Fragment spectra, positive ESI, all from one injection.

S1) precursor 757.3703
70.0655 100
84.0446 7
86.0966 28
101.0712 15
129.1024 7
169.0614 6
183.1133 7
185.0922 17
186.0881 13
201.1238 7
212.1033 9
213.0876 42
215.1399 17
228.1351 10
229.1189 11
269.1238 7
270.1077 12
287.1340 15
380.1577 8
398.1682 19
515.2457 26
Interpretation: Tentative composition C32H53N8O13+. It comes off at 2.5 min.
Peak assignments: 398.1682 C16H24N5O7+ | 380.1577 C16H22N5O6+ | 287.1340 C10H23O9+ | 270.1077 C9H14N6O4+• | 229.1189 C10H17N2O4+ | 228.1351 C10H18N3O3+ | 215.1399 C10H19N2O3+ | 213.0876 C9H13N2O4+ | 212.1033 C9H14N3O3+ | 201.1238 C9H17N2O3+ | 186.0881 C7H12N3O3+ | 185.0922 C8H13N2O3+ | 183.1133 C9H15N2O2+ | 169.0614 C7H9N2O3+ | 129.1024 C6H13N2O+ | 101.0712 C4H9N2O+ | 86.0966 C5H12N+ | 84.0446 C4H6NO+ | 70.0655 C4H8N+

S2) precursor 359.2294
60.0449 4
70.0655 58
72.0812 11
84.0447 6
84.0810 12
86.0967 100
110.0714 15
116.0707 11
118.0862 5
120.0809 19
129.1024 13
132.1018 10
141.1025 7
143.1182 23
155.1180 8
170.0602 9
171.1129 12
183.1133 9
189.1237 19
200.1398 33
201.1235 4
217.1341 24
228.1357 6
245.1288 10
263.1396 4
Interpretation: Tentatively Asn-Leu-Ile, CCC(C)C(NC(=O)C(CC(C)C)NC(=O)C(N)CC(N)=O)C(=O)O or a related isomer (C16H30N4O5, [M+H]+). A better scan would help confirm this. It comes off at 2.5 min.
Peak assignments: 263.1396 C14H19N2O3+ (C2H12N2O2 lost) | 245.1288 C14H17N2O2+ | 217.1341 C13H17N2O+ | 201.1235 C9H17N2O3+ | 200.1398 C9H18N3O2+ | 189.1237 C8H17N2O3+ | 183.1133 C9H15N2O2+ | 171.1129 C8H15N2O2+ | 170.0602 C11H8NO+ | 155.1180 C8H15N2O+ | 143.1182 C7H15N2O+ | 141.1025 C7H13N2O+ | 132.1018 C6H14NO2+ | 129.1024 C6H13N2O+ | 120.0809 C8H10N+ | 118.0862 C5H12NO2+ | 116.0707 C5H10NO2+ | 110.0714 C5H8N3+ | 86.0967 C5H12N+ | 84.0810 C5H10N+ | 84.0447 C4H6NO+ | 72.0812 C4H10N+ | 70.0655 C4H8N+ | 60.0449 C2H6NO+

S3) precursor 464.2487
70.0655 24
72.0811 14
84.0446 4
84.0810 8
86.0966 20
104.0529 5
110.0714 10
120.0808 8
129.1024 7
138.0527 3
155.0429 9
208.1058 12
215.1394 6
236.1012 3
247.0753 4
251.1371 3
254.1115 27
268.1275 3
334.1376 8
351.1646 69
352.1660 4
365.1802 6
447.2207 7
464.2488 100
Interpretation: Tentative composition C20H35N5NaO6+. It comes off at 2.5 min.
Peak assignments: 464.2488 C20H35N5NaO6+ precursor | 447.2207 C20H32N4NaO6+ (NH3 lost) | 365.1802 C15H26N4NaO5+ (C5H9NO lost) | 351.1646 C14H24N4NaO5+ | 334.1376 C14H21N3NaO5+ | 268.1275 C10H19N3NaO4+ | 254.1115 C9H17N3NaO4+ | 251.1371 C11H20N2NaO3+ | 247.0753 C17H11O2+ | 236.1012 C9H15N3NaO3+ | 215.1394 C10H19N2O3+ | 208.1058 C8H15N3NaO2+ | 155.0429 C4H8N2NaO3+ | 138.0527 C5H9NNaO2+ | 129.1024 C6H13N2O+ | 120.0808 C8H10N+ | 110.0714 C5H8N3+ | 86.0966 C5H12N+ | 84.0810 C5H10N+ | 84.0446 C4H6NO+ | 72.0811 C4H10N+ | 70.0655 C4H8N+

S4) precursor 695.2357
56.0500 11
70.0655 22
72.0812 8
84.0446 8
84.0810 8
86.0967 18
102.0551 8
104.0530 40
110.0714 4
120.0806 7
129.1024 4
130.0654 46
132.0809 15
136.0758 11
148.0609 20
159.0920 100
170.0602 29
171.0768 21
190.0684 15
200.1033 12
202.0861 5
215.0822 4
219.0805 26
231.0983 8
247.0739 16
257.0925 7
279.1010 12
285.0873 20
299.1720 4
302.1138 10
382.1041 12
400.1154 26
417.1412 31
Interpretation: Ion C29H39N6O12S+, likely [M+H]+ of C29H38N6O12S; structure open. It comes off at 2.5 min.
Chance of each structure for C29H38N6O12S [M+H]+: 23% CSCCC(NC(=O)C(CC(=O)O)NC(=O)C(CC(=O)O)NC(=O)C(N)Cc1c[nH]c2ccccc12)C(=O)NC(CCC(=O)O)C(=O)O (in silico) | 77% other
Peak assignments: 299.1720 C13H23N4O4+ | 231.0983 C9H15N2O5+ | 215.0822 C12H11N2O2+ | 202.0861 C12H12NO2+ | 200.1033 C8H14N3O3+ | 190.0684 C11H12NS+ | 171.0768 C7H11N2O3+ | 159.0920 C10H11N2+ | 148.0609 C5H10NO4+ | 136.0758 C8H10NO+ | 132.0809 C9H10N+ | 130.0654 C9H8N+ | 129.1024 C6H13N2O+ | 120.0806 C8H10N+ | 110.0714 C5H8N3+ | 104.0530 C4H10NS+ | 102.0551 C4H8NO2+ | 86.0967 C5H12N+ | 84.0810 C5H10N+ | 84.0446 C4H6NO+ | 72.0812 C4H10N+ | 70.0655 C4H8N+ | 56.0500 C3H6N+

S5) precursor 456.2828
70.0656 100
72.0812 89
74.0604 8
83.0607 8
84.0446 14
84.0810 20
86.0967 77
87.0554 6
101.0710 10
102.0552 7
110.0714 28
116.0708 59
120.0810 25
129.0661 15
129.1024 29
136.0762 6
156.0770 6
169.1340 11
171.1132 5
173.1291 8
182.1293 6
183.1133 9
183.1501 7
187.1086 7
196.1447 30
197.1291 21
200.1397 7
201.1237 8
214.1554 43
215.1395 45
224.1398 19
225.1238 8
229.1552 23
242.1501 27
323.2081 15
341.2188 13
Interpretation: Tentatively Gln-Leu-Val-Pro, CC(C)CC(NC(=O)C(N)CCC(N)=O)C(=O)NC(C(=O)N1CCCC1C(=O)O)C(C)C or a related isomer (C21H37N5O6, [M+H]+). It comes off at 2.5 min.
Chance of each structure for C21H37N5O6 [M+H]+: 40% Gln-Leu-Val-Pro, CC(C)CC(NC(=O)C(N)CCC(N)=O)C(=O)NC(C(=O)N1CCCC1C(=O)O)C(C)C | 4% CCC(C)C(NC(=O)C(N)CCC(N)=O)C(=O)NC(C(=O)N1CCCC1C(=O)O)C(C)C (in silico) | 56% other
Peak assignments: 341.2188 C16H29N4O4+ | 323.2081 C16H27N4O3+ | 242.1501 C11H20N3O3+ | 229.1552 C11H21N2O3+ | 225.1238 C11H17N2O3+ | 224.1398 C11H18N3O2+ | 215.1395 C10H19N2O3+ | 214.1554 C10H20N3O2+ | 201.1237 C9H17N2O3+ | 200.1397 C9H18N3O2+ | 197.1291 C10H17N2O2+ | 196.1447 C10H18N3O+ | 187.1086 C8H15N2O3+ | 183.1501 C10H19N2O+ | 183.1133 C9H15N2O2+ | 182.1293 C9H16N3O+ | 173.1291 C8H17N2O2+ | 171.1132 C8H15N2O2+ | 169.1340 C9H17N2O+ | 156.0770 C6H10N3O2+ | 136.0762 C8H10NO+ | 129.1024 C6H13N2O+ | 129.0661 C5H9N2O2+ | 120.0810 C8H10N+ | 116.0708 C5H10NO2+ | 110.0714 C5H8N3+ | 102.0552 C4H8NO2+ | 101.0710 C4H9N2O+ | 87.0554 C3H7N2O+ | 86.0967 C5H12N+ | 84.0810 C5H10N+ | 84.0446 C4H6NO+ | 83.0607 C4H7N2+ | 74.0604 C3H8NO+ | 72.0812 C4H10N+ | 70.0656 C4H8N+

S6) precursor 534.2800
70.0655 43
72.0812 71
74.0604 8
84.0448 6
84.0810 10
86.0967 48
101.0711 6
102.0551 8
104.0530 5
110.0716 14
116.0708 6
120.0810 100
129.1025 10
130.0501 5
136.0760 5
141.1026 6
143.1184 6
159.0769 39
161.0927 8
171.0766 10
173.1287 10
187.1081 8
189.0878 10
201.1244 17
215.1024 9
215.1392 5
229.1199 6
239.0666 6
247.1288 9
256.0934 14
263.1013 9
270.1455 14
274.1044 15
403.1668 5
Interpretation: Small ions: 173.1287 C8H17N2O2+, 171.0766 C7H11N2O3+, 161.0927 C6H13N2O3+, 159.0769 C6H11N2O3+, 143.1184 C7H15N2O+, 141.1026 C7H13N2O+, 136.0760 C8H10NO+, 129.1025 C6H13N2O+, 120.0810 C8H10N+, 116.0708 C5H10NO2+, 110.0716 C5H8N3+, 102.0551 C4H8NO2+, 101.0711 C4H9N2O+, 86.0967 C5H12N+, 84.0810 C5H10N+, 84.0448 C4H6NO+, 74.0604 C3H8NO+, 72.0812 C4H10N+, 70.0655 C4H8N+. It comes off at 2.5 min.

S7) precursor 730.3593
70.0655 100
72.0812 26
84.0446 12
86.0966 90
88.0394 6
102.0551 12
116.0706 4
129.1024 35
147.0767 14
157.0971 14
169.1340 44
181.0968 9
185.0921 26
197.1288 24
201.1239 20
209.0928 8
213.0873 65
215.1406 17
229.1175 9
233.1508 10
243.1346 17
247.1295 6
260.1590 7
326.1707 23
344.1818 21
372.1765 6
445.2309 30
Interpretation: Small ions: 169.1340 C9H17N2O+, 157.0971 C7H13N2O2+, 147.0767 C5H11N2O3+, 129.1024 C6H13N2O+, 102.0551 C4H8NO2+, 88.0394 C3H6NO2+, 86.0966 C5H12N+, 84.0446 C4H6NO+, 72.0812 C4H10N+, 70.0655 C4H8N+. It comes off at 2.6 min.

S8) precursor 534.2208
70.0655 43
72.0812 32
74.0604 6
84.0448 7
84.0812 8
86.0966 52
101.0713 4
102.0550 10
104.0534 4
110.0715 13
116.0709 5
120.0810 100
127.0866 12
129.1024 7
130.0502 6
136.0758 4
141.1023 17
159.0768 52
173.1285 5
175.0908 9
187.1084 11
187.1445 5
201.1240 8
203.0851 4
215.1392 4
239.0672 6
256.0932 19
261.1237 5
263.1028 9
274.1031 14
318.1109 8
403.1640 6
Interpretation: Small ions: 159.0768 C6H11N2O3+, 141.1023 C7H13N2O+, 130.0502 C5H8NO3+, 129.1024 C6H13N2O+, 127.0866 C6H11N2O+, 120.0810 C8H10N+, 110.0715 C5H8N3+, 102.0550 C4H8NO2+, 86.0966 C5H12N+, 84.0812 C5H10N+, 84.0448 C4H6NO+, 74.0604 C3H8NO+, 72.0812 C4H10N+, 70.0655 C4H8N+. It comes off at 2.6 min.

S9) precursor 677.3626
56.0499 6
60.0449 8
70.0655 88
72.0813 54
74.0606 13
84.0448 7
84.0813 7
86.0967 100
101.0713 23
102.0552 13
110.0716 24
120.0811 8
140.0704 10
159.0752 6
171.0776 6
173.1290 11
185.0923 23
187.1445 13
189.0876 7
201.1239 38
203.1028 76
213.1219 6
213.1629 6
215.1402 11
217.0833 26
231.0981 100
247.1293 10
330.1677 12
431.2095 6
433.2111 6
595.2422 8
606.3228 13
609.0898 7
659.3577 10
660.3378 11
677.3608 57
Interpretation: Mass differences fit NH3 to 660.3378. Small ions: 173.1290 C8H17N2O2+, 120.0811 C8H10N+, 110.0716 C5H8N3+, 102.0552 C4H8NO2+, 101.0713 C4H9N2O+, 86.0967 C5H12N+, 84.0813 C5H10N+, 84.0448 C4H6NO+, 74.0606 C3H8NO+, 72.0813 C4H10N+, 70.0655 C4H8N+, 60.0449 C2H6NO+, 56.0499 C3H6N+. Ranked ion formulas (unconfirmed): C30H53N4O13+, score 0.12. It comes off at 2.6 min.

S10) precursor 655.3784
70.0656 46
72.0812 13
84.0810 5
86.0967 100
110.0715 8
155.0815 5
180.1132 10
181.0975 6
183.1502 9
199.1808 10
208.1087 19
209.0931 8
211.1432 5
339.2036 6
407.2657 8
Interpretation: Tentative composition C29H51N8O9+. This ion alone may not settle the call. It comes off at 2.6 min.
Peak assignments: 209.0931 C10H13N2O3+ | 208.1087 C10H14N3O2+ | 199.1808 C11H23N2O+ | 183.1502 C10H19N2O+ | 181.0975 C9H13N2O2+ | 180.1132 C9H14N3O+ | 155.0815 C7H11N2O2+ | 110.0715 C5H8N3+ | 86.0967 C5H12N+ | 84.0810 C5H10N+ | 72.0812 C4H10N+ | 70.0656 C4H8N+

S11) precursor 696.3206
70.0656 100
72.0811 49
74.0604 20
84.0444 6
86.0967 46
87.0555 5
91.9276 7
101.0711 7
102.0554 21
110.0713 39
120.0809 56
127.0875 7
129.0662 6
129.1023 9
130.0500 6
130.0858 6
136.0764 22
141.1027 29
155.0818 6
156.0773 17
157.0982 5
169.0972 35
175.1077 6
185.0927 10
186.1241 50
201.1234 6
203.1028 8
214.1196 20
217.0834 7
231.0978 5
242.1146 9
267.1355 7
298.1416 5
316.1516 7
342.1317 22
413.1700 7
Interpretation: Ion C30H46N7O12+, likely [M+H]+ of C30H45N7O12; structure open. It comes off at 2.6 min.
Chance of each structure for C30H45N7O12 [M+H]+: 19% CC(C)C(NC(=O)C(N)CC(N)=O)C(=O)NC(C(=O)NC(CC(=O)O)C(=O)NC(Cc1ccccc1)C(=O)NC(C(=O)O)C(C)O)C(C)O (in silico) | 81% other
Peak assignments: 342.1317 C15H16N7O3+ | 298.1416 C14H16N7O+ | 231.0978 C9H15N2O5+ | 217.0834 C9H9N6O+ | 214.1196 C9H16N3O3+ | 203.1028 C8H15N2O4+ | 201.1234 C9H17N2O3+ | 186.1241 C8H16N3O2+ | 185.0927 C8H13N2O3+ | 175.1077 C7H15N2O3+ | 169.0972 C8H13N2O2+ | 157.0982 C7H13N2O2+ | 156.0773 C6H10N3O2+ | 155.0818 C7H11N2O2+ | 141.1027 C7H13N2O+ | 136.0764 C8H10NO+ | 130.0858 C6H12NO2+ | 130.0500 C5H8NO3+ | 129.1023 C6H13N2O+ | 129.0662 C5H9N2O2+ | 127.0875 C6H11N2O+ | 120.0809 C8H10N+ | 110.0713 C5H8N3+ | 102.0554 C4H8NO2+ | 101.0711 C4H9N2O+ | 87.0555 C3H7N2O+ | 86.0967 C5H12N+ | 84.0444 C4H6NO+ | 74.0604 C3H8NO+ | 72.0811 C4H10N+ | 70.0656 C4H8N+

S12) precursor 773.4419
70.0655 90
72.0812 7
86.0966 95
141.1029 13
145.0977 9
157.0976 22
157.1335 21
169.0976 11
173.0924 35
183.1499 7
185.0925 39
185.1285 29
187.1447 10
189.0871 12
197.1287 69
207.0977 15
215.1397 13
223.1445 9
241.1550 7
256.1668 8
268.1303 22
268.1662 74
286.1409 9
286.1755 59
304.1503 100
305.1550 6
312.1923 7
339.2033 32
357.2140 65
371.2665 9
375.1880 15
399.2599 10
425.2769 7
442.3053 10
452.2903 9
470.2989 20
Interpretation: Tentative composition C34H61N8O12+. It comes off at 2.6 min.
Peak assignments: 470.2989 C22H40N5O6+ | 304.1503 C12H22N3O6+ | 268.1662 C13H22N3O3+ | 256.1668 C12H22N3O3+ | 241.1550 C12H21N2O3+ | 223.1445 C12H19N2O2+ | 215.1397 C10H19N2O3+ | 207.0977 C7H15N2O5+ | 197.1287 C10H17N2O2+ | 189.0871 C7H13N2O4+ | 187.1447 C9H19N2O2+ | 185.1285 C9H17N2O2+ | 185.0925 C8H13N2O3+ | 183.1499 C10H19N2O+ | 173.0924 C7H13N2O3+ | 169.0976 C8H13N2O2+ | 157.1335 C8H17N2O+ | 157.0976 C7H13N2O2+ | 145.0977 C6H13N2O2+ | 141.1029 C7H13N2O+ | 86.0966 C5H12N+ | 72.0812 C4H10N+ | 70.0655 C4H8N+

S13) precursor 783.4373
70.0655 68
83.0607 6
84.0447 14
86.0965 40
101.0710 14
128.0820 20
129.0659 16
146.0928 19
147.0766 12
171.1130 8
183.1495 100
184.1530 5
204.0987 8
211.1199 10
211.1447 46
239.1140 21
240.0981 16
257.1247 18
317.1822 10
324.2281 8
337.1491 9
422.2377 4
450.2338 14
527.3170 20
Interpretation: Ion C34H59N10O11+, likely [M+H]+ of C34H58N10O11; structure open. It comes off at 2.6 min.
Peak assignments: 324.2281 C17H30N3O3+ | 317.1822 C13H25N4O5+ | 257.1247 C10H17N4O4+ | 240.0981 C10H14N3O4+ | 239.1140 C10H15N4O3+ | 211.1447 C11H19N2O2+ | 211.1199 C9H15N4O2+ | 183.1495 C10H19N2O+ | 171.1130 C8H15N2O2+ | 147.0766 C5H11N2O3+ | 146.0928 C5H12N3O2+ | 129.0659 C5H9N2O2+ | 128.0820 C5H10N3O+ | 101.0710 C4H9N2O+ | 86.0965 C5H12N+ | 84.0447 C4H6NO+ | 83.0607 C4H7N2+ | 70.0655 C4H8N+

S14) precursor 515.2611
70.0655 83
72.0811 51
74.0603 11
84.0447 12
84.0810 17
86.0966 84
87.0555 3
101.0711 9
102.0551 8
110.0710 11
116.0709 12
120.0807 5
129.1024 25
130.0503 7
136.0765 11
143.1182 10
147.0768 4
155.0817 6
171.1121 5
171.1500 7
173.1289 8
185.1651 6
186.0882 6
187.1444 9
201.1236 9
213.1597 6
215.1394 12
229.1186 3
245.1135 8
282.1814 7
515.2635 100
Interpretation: Small ions: 173.1289 C8H17N2O2+, 171.1500 C9H19N2O+, 155.0817 C7H11N2O2+, 143.1182 C7H15N2O+, 136.0765 C8H10NO+, 130.0503 C5H8NO3+, 129.1024 C6H13N2O+, 120.0807 C8H10N+, 116.0709 C5H10NO2+, 110.0710 C5H8N3+, 102.0551 C4H8NO2+, 101.0711 C4H9N2O+, 86.0966 C5H12N+, 84.0810 C5H10N+, 84.0447 C4H6NO+, 74.0603 C3H8NO+, 72.0811 C4H10N+, 70.0655 C4H8N+. Ranked ion formulas (unconfirmed): C24H39N2O10+, score 0.24. It comes off at 2.6 min.

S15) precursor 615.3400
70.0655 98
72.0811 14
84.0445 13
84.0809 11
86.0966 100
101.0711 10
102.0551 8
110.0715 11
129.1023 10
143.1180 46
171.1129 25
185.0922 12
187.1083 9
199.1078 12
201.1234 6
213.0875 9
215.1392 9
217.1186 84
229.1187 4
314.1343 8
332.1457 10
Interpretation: Small ions: 143.1180 C7H15N2O+, 129.1023 C6H13N2O+, 110.0715 C5H8N3+, 102.0551 C4H8NO2+, 101.0711 C4H9N2O+, 86.0966 C5H12N+, 84.0809 C5H10N+, 84.0445 C4H6NO+, 72.0811 C4H10N+, 70.0655 C4H8N+. It comes off at 2.6 min.

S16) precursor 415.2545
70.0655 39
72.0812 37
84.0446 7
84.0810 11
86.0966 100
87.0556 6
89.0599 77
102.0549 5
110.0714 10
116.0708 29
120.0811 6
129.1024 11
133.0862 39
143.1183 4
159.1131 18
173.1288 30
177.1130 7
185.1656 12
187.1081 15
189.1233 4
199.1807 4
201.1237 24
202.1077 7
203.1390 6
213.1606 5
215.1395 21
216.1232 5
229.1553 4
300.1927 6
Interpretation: Tentative composition C19H35N4O6+. It comes off at 2.6 min.
Peak assignments: 300.1927 C14H26N3O4+ | 229.1553 C11H21N2O3+ | 216.1232 C10H18NO4+ | 215.1395 C10H19N2O3+ | 213.1606 C11H21N2O2+ | 203.1390 C9H19N2O3+ | 202.1077 C9H16NO4+ | 201.1237 C9H17N2O3+ | 199.1807 C11H23N2O+ | 189.1233 C8H17N2O3+ | 187.1081 C8H15N2O3+ | 185.1656 C10H21N2O+ | 173.1288 C8H17N2O2+ | 159.1131 C7H15N2O2+ | 143.1183 C7H15N2O+ | 133.0862 C6H13O3+ | 129.1024 C6H13N2O+ | 120.0811 C8H10N+ | 116.0708 C5H10NO2+ | 110.0714 C5H8N3+ | 102.0549 C4H8NO2+ | 89.0599 C4H9O2+ | 87.0556 C3H7N2O+ | 86.0966 C5H12N+ | 84.0810 C5H10N+ | 84.0446 C4H6NO+ | 72.0812 C4H10N+ | 70.0655 C4H8N+

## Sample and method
Sample origin: Mus musculus
Instrument: Q Exactive
Preparation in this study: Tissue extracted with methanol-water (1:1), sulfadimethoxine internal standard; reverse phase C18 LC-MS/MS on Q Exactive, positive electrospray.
Run details: method: reverse phase C18, positive ESI, Q Exactive; material: jejunum; extract: methanol-water (1:1)
Title: ABX 3D Mouse Plates 1-16
Tags: 3DMouse
Repository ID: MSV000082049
